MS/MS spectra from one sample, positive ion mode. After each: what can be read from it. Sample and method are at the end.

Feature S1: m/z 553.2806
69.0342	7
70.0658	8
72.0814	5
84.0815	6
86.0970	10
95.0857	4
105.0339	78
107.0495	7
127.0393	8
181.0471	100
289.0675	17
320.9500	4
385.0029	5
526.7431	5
Fragments with one fitting formula: 127.0393 C6H7O3+, 107.0495 C7H7O+, 86.0970 C5H12N+, 84.0815 C5H10N+, 72.0814 C4H10N+, 70.0658 C4H8N+, 69.0342 C4H5O+. No formula scored well. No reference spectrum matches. Observed at 4.0 min.

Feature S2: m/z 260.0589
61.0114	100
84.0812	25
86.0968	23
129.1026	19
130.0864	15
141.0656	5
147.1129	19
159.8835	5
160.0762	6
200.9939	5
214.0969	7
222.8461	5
Fragments with one fitting formula: 130.0864 C6H12NO2+, 86.0968 C5H12N+, 84.0812 C5H10N+. Formula candidates: C10H14NO5S+ 0.33. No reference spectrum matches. Observed at 1.8 min.

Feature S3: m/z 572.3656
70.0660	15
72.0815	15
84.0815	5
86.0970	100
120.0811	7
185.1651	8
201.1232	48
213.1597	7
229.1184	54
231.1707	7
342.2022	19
Fragments with one fitting formula: 120.0811 C8H10N+, 86.0970 C5H12N+, 72.0815 C4H10N+. No formula scored well. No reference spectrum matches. Observed at 3.7 min.

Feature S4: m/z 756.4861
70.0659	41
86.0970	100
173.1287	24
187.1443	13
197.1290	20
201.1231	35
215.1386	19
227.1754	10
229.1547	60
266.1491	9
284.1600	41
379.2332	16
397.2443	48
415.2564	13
Fragments with one fitting formula: 86.0970 C5H12N+, 70.0659 C4H8N+. No formula scored well. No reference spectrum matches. Observed at 4.0 min.

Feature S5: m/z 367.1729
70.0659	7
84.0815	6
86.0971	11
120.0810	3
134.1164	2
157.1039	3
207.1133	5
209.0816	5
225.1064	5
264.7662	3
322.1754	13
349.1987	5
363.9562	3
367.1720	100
Fragments with one fitting formula: 120.0810 C8H10N+, 86.0971 C5H12N+, 84.0815 C5H10N+, 70.0659 C4H8N+. No formula scored well. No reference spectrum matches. Observed at 3.6 min.

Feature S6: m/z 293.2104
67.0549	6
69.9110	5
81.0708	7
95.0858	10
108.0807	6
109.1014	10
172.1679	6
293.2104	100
Ion formula probably C18H29O3+. Confidence 0.76. Observed at 7.0 min.
Annotated peaks: 293.2104 C18H29O3+ (precursor); 109.1014 C8H13+; 95.0858 C7H11+; 81.0708 C6H9+; 67.0549 C5H7+

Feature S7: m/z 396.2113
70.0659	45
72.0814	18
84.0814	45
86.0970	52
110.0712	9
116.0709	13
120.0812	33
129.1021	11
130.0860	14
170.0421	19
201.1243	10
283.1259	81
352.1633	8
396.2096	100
Ion C17H31N3NaO6+, likely [M+Na]+ of C17H31N3O6; structure open. This ion alone may not settle the call. Confidence 0.77. Observed at 3.1 min.
Annotated peaks: 396.2096 C17H31N3NaO6+ (precursor); 283.1259 C11H20N2NaO5+; 201.1243 C9H17N2O3+; 170.0421 C5H9NNaO4+; 130.0860 C6H12NO2+; 129.1021 C6H13N2O+; 120.0812 C8H10N+; 116.0709 C5H10NO2+; 110.0712 C5H8N3+; 86.0970 C5H12N+; 84.0814 C5H10N+; 72.0814 C4H10N+; 70.0659 C4H8N+

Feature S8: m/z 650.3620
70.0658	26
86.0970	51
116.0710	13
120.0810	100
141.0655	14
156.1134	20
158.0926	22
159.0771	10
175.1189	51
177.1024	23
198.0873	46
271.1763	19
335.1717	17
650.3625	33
Fragments with one fitting formula: 159.0771 C6H11N2O3+, 158.0926 C6H12N3O2+, 156.1134 C7H14N3O+, 141.0655 C6H9N2O2+, 120.0810 C8H10N+, 116.0710 C5H10NO2+, 86.0970 C5H12N+, 70.0658 C4H8N+. No formula scored well. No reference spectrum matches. Observed at 2.4 min.

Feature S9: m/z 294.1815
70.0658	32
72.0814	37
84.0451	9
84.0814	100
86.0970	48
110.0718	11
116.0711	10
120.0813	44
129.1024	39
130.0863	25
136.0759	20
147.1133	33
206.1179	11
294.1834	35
Ion C15H24N3O3+, likely [M+H]+ of C15H23N3O3; structure open. Confidence 0.75. Observed at 2.2 min.
Annotated peaks: 294.1834 C15H24N3O3+ (precursor); 206.1179 C12H16NO2+ loss of C3H8N2O; 147.1133 C6H15N2O2+; 136.0759 C8H10NO+; 130.0863 C6H12NO2+; 129.1024 C6H13N2O+; 120.0813 C8H10N+; 116.0711 C5H10NO2+; 110.0718 C5H8N3+; 86.0970 C5H12N+; 84.0814 C5H10N+; 84.0451 C4H6NO+; 72.0814 C4H10N+; 70.0658 C4H8N+

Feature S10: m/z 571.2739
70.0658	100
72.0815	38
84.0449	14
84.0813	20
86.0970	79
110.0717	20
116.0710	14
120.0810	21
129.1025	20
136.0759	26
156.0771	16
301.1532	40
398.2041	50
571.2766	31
Ion formula probably C27H40N4NaO8+. This ion alone may not settle the call. Confidence 0.67. Observed at 3.2 min.
Annotated peaks: 571.2766 C27H40N4NaO8+ (precursor); 398.2041 C20H29N3NaO4+; 301.1532 C15H22N2NaO3+; 156.0771 C6H10N3O2+; 136.0759 C8H10NO+; 129.1025 C6H13N2O+; 120.0810 C8H10N+; 116.0710 C5H10NO2+; 110.0717 C5H8N3+; 86.0970 C5H12N+; 84.0813 C5H10N+; 84.0449 C4H6NO+; 72.0815 C4H10N+; 70.0658 C4H8N+

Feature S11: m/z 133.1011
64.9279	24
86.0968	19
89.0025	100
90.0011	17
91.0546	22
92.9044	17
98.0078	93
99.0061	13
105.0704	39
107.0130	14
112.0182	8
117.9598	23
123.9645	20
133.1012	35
Mass differences fit C2H4 to 105.0704, C3H6 to 91.0546. Fragments with one fitting formula: 105.0704 C8H9+, 91.0546 C7H7+. No formula scored well. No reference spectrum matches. Observed at 8.8 min.

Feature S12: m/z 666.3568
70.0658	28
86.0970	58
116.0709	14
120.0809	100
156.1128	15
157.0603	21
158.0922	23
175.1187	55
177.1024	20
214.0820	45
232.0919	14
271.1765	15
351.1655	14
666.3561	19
Fragments with one fitting formula: 158.0922 C6H12N3O2+, 157.0603 C6H9N2O3+, 156.1128 C7H14N3O+, 120.0809 C8H10N+, 116.0709 C5H10NO2+, 86.0970 C5H12N+, 70.0658 C4H8N+. No formula scored well. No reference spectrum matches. Observed at 2.4 min.

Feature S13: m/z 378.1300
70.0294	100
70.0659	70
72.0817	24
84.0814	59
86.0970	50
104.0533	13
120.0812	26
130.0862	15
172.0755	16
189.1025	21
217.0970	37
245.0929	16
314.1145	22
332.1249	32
Ion C17H20N3O7+, likely [M+H]+ of C17H19N3O7; structure open. Confidence 0.75. Observed at 2.3 min.
Annotated peaks: 332.1249 C16H18N3O5+ loss of CH2O2; 314.1145 C16H16N3O4+ loss of CH2O2 + H2O; 245.0929 C13H13N2O3+; 217.0970 C12H13N2O2+; 189.1025 C11H13N2O+; 172.0755 C11H10NO+; 130.0862 C6H12NO2+; 120.0812 C8H10N+; 86.0970 C5H12N+; 84.0814 C5H10N+; 72.0817 C4H10N+; 70.0659 C4H8N+; 70.0294 C3H4NO+
Candidates for C17H19N3O7 [M+H]+, with the chance of each: O=C(O)CC(NC(=O)CC1NC(=O)C(Cc2ccccc2)NC1=O)C(=O)O: 0.15; O=C(O)CC1NC(=O)C(CC(=O)O)NC(=O)C(Cc2ccccc2)NC1=O (in silico): 0.04; none of these: 0.81

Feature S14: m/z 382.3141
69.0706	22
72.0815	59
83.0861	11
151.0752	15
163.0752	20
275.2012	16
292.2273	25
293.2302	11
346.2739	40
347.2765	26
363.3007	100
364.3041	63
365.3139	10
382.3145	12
Ion formula probably C22H41N2O3+. The selected precursor is its M+1 isotope peak. Confidence 0.74. Observed at 4.9 min.

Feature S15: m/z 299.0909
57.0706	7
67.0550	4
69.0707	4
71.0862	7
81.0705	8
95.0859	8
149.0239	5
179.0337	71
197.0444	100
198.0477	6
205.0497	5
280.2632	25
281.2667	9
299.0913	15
Ion formula probably C17H15O5+. The call may need more than this one scan. Confidence 0.61. Observed at 5.6 min.
Annotated peaks: 299.0913 C17H15O5+ (precursor); 205.0497 C11H9O4+ loss of C6H6O; 197.0444 C9H9O5+; 179.0337 C9H7O4+; 149.0239 C8H5O3+; 81.0705 C6H9+; 69.0707 C5H9+; 67.0550 C5H7+

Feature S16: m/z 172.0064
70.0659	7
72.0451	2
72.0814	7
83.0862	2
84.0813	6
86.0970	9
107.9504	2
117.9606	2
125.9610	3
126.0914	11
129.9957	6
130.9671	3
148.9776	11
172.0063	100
Mass differences fit C2H2O to 129.9957. No formula scored well. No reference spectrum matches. Observed at 1.3 min.

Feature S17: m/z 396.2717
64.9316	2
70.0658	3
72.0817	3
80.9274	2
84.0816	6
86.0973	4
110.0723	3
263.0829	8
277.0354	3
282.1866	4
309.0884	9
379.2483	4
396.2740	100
Fragments with one fitting formula: 86.0973 C5H12N+, 84.0816 C5H10N+, 72.0817 C4H10N+, 70.0658 C4H8N+. No formula scored well. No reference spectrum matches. Observed at 3.9 min.

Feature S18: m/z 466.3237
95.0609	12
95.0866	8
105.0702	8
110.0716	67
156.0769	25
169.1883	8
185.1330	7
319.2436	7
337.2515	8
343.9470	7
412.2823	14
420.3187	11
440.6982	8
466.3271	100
Mass differences fit CH2O2 to 420.3187. Fragments with one fitting formula: 156.0769 C6H10N3O2+, 110.0716 C5H8N3+, 105.0702 C8H9+, 95.0609 C5H7N2+. No formula scored well. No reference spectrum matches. Observed at 4.5 min.

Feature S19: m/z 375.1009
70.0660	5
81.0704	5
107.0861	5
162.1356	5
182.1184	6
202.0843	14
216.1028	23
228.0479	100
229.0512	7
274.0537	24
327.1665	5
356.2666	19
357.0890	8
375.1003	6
Formula candidates: C18H19N2O5S+ 0.59. Top candidate: [M+H]+ of C18H18N2O5S. If C18H19N2O5S+: assigned ions: 274.0537 C14H12NO3S+, 228.0479 C13H10NOS+, 216.1028 C13H14NO2+, 107.0861 C8H11+, 81.0704 C6H9+, 70.0660 C4H8N+. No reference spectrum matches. Observed at 4.3 min.

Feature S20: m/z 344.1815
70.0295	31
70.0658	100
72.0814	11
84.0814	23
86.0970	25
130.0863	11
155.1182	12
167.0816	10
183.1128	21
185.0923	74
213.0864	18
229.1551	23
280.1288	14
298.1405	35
Tentatively Asp-Pro-Ile, CCC(C)C(NC(=O)C1CCCN1C(=O)C(N)CC(=O)O)C(=O)O or a related isomer (C15H25N3O6, [M+H]+). Confidence 0.51. Observed at 1.8 min.
Annotated peaks: 298.1405 C13H20N3O5+ loss of C2H6O; 280.1288 C13H18N3O4+ loss of C2H8O2; 229.1551 C11H21N2O3+; 213.0864 C9H13N2O4+; 185.0923 C8H13N2O3+; 183.1128 C9H15N2O2+; 167.0816 C8H11N2O2+; 155.1182 C8H15N2O+; 130.0863 C6H12NO2+; 86.0970 C5H12N+; 84.0814 C5H10N+; 72.0814 C4H10N+; 70.0658 C4H8N+; 70.0295 C3H4NO+
Candidates for C15H25N3O6 [M+H]+, with the chance of each: Asp-Pro-Ile, CCC(C)C(NC(=O)C1CCCN1C(=O)C(N)CC(=O)O)C(=O)O: 0.14; Asp-Pro-Leu, CC(C)CC(NC(=O)C1CCCN1C(=O)C(N)CC(=O)O)C(=O)O: 0.05; Asp-Ile-Pro, CCC(C)C(NC(=O)C(N)CC(=O)O)C(=O)N1CCCC1C(=O)O: 0.04; Pro-Asp-Ile, CCC(C)C(NC(=O)C(CC(=O)O)NC(=O)C1CCCN1)C(=O)O: 0.03; none of these: 0.74

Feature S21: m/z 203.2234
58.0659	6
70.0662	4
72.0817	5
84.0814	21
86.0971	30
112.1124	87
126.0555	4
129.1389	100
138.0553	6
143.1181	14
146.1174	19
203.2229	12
Likely Spermine, NCCCNCCCCNCCCN (C10H26N4, [M+H]+). Class: Organonitrogen compounds. This scan alone may not settle the call. Confidence 0.84. Observed at 1.9 min.
Annotated peaks: 203.2229 C10H27N4+ (precursor); 129.1389 C7H17N2+ from *CCCCNCCCN; 86.0971 C5H12N+; 84.0814 C5H10N+; 72.0817 C4H10N+; 70.0662 C4H8N+; 58.0659 C3H8N+
Candidates for C10H26N4 [M+H]+, with the chance of each: Spermine, NCCCNCCCCNCCCN: 0.84; none of these: 0.16

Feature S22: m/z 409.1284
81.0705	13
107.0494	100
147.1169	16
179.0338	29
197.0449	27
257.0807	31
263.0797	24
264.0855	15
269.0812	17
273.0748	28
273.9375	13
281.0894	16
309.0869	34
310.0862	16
Ion C23H21O7+, likely [M+H]+ of C23H20O7; structure open. This scan alone may not settle the call. Confidence 0.91. Observed at 4.9 min.
Annotated peaks: 269.0812 C16H13O4+; 257.0807 C15H13O4+; 197.0449 C9H9O5+; 179.0338 C9H7O4+; 147.1169 C11H15+; 107.0494 C7H7O+; 81.0705 C6H9+

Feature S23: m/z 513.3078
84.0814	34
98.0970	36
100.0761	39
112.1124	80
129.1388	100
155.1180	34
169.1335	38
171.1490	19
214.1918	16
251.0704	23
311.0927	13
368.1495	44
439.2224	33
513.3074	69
Fragments with one fitting formula: 129.1388 C7H17N2+, 112.1124 C7H14N+, 100.0761 C5H10NO+, 98.0970 C6H12N+, 84.0814 C5H10N+. No formula scored well. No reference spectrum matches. Observed at 2.0 min.

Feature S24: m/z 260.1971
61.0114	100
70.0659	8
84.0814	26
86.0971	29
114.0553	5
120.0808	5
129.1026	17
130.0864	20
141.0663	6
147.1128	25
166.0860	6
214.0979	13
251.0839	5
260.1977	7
Ion C12H26N3O3+, likely [M+H]+ of C12H25N3O3; structure open. Class: Carboxylic acids and derivatives. Confidence 0.76. Observed at 1.8 min.
Annotated peaks: 260.1977 C12H26N3O3+ (precursor); 147.1128 C6H15N2O2+; 141.0663 C6H9N2O2+; 130.0864 C6H12NO2+; 129.1026 C6H13N2O+; 120.0808 C8H10N+; 114.0553 C5H8NO2+; 86.0971 C5H12N+; 84.0814 C5H10N+; 70.0659 C4H8N+

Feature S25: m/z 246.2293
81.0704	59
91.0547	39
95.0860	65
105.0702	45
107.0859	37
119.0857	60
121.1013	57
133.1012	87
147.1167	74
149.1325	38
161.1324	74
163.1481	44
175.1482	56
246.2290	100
Ion formula probably C18H29+. The selected precursor is its M+1 isotope peak. Confidence 0.69. Observed at 7.5 min.

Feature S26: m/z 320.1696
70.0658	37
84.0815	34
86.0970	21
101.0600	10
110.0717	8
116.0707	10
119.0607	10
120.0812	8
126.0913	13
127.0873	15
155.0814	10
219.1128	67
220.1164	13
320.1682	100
Fragments with one fitting formula: 127.0873 C6H11N2O+, 120.0812 C8H10N+, 119.0607 C7H7N2+, 116.0707 C5H10NO2+, 101.0600 C5H9O2+, 86.0970 C5H12N+, 84.0815 C5H10N+, 70.0658 C4H8N+. No formula scored well. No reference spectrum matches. Observed at 2.2 min.

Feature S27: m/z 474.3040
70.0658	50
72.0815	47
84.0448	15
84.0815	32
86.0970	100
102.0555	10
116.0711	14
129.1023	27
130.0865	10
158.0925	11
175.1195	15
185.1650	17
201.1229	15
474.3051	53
Fragments with one fitting formula: 158.0925 C6H12N3O2+, 130.0865 C6H12NO2+, 116.0711 C5H10NO2+, 102.0555 C4H8NO2+, 86.0970 C5H12N+, 84.0815 C5H10N+, 84.0448 C4H6NO+, 72.0815 C4H10N+, 70.0658 C4H8N+. No formula scored well. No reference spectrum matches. Observed at 2.3 min.

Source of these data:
Source: Rattus norvegicus
Mass spectrometer: Q Exactive
Study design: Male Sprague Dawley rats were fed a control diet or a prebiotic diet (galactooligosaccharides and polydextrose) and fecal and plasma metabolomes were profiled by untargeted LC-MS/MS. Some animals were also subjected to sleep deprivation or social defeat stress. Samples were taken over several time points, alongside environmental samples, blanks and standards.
Treatment: prebiotic diet (GOS and polydextrose)
Method: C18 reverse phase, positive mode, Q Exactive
Latitude and longitude as deposited: 42.06 N, 87.67 W
Strain: Sprague Dawley
Material: feces
Time: time point 1
Extract: methanol-water methanol-water (1:1)
Data set: ONR Primary - Stool and Plasma
